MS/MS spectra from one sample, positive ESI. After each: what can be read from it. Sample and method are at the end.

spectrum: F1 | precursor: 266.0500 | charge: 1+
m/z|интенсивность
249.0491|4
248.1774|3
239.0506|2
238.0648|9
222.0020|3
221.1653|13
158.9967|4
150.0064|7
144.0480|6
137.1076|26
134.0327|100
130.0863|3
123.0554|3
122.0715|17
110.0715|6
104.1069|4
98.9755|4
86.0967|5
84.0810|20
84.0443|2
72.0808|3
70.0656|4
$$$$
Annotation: No confident match or formula. RT = 0.2 min

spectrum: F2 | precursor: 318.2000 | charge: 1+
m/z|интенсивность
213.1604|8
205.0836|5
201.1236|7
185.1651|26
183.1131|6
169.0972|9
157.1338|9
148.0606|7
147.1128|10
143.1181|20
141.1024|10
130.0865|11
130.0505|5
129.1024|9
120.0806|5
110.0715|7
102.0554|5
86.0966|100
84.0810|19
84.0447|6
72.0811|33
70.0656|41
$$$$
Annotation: Low-mass fragments fit 147.1128 C6H15N2O2+, 120.0806 C8H10N+, 110.0715 C5H8N3+, 86.0966 C5H12N+, 84.0810 C5H10N+, 84.0447 C4H6NO+, 72.0811 C4H10N+, 70.0656 C4H8N+. RT = 0.5 min

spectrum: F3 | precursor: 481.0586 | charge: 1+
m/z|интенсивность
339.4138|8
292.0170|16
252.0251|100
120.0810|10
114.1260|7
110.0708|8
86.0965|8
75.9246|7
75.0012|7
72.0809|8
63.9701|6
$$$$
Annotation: Low-mass fragments fit 120.0810 C8H10N+, 110.0708 C5H8N3+, 86.0965 C5H12N+, 72.0809 C4H10N+. RT = 1.5 min

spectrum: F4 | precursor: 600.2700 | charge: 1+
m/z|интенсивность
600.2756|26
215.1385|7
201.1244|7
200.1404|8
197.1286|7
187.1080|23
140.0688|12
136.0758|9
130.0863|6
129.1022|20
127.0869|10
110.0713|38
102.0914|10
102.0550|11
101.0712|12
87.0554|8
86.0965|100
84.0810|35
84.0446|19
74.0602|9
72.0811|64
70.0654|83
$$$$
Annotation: Low-mass fragments fit 136.0758 C8H10NO+, 130.0863 C6H12NO2+, 129.1022 C6H13N2O+, 127.0869 C6H11N2O+, 110.0713 C5H8N3+, 102.0914 C5H12NO+, 102.0550 C4H8NO2+, 101.0712 C4H9N2O+, 87.0554 C3H7N2O+, 86.0965 C5H12N+, 84.0810 C5H10N+, 84.0446 C4H6NO+, 74.0602 C3H8NO+, 72.0811 C4H10N+, 70.0654 C4H8N+. RT = 2.6 min

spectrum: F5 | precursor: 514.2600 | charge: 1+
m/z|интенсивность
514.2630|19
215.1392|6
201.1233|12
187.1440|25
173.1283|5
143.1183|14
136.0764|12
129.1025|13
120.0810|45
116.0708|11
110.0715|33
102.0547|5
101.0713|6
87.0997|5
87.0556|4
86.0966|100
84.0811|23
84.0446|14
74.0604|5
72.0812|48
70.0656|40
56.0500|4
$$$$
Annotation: Low-mass fragments fit 143.1183 C7H15N2O+, 136.0764 C8H10NO+, 129.1025 C6H13N2O+, 120.0810 C8H10N+, 116.0708 C5H10NO2+, 110.0715 C5H8N3+, 101.0713 C4H9N2O+, 86.0966 C5H12N+, 84.0811 C5H10N+, 84.0446 C4H6NO+, 72.0812 C4H10N+, 70.0656 C4H8N+. RT = 3.1 min

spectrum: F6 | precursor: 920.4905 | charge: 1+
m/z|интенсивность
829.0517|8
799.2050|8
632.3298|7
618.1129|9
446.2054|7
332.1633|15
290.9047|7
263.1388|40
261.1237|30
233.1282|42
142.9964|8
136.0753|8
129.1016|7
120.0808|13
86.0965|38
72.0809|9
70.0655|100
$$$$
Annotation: Low-mass fragments fit 120.0808 C8H10N+, 86.0965 C5H12N+, 72.0809 C4H10N+, 70.0655 C4H8N+. RT = 3.4 min

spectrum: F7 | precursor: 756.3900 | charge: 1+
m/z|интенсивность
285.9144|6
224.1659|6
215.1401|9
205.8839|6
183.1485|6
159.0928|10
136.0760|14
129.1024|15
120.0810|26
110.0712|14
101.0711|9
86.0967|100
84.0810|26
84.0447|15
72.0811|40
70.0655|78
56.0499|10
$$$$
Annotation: Low-mass fragments fit 136.0760 C8H10NO+, 129.1024 C6H13N2O+, 120.0810 C8H10N+, 110.0712 C5H8N3+, 101.0711 C4H9N2O+, 86.0967 C5H12N+, 84.0810 C5H10N+, 84.0447 C4H6NO+, 72.0811 C4H10N+, 70.0655 C4H8N+, 56.0499 C3H6N+. RT = 3.4 min

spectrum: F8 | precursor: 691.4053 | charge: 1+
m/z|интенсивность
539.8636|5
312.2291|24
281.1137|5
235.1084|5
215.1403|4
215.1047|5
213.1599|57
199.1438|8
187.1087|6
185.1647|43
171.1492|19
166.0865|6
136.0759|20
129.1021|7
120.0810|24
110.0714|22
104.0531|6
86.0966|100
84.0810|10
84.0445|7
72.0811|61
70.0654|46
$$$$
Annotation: Low-mass fragments fit 136.0759 C8H10NO+, 120.0810 C8H10N+, 110.0714 C5H8N3+, 86.0966 C5H12N+, 84.0810 C5H10N+, 84.0445 C4H6NO+, 72.0811 C4H10N+, 70.0654 C4H8N+. RT = 3.5 min

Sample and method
Species: Mus musculus
Acquired on: Q Exactive
Extract: methanol-water (1:1)
Material: caecum
Method: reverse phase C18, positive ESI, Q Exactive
Project: ABX 3D Mouse Plates 1-16
MassIVE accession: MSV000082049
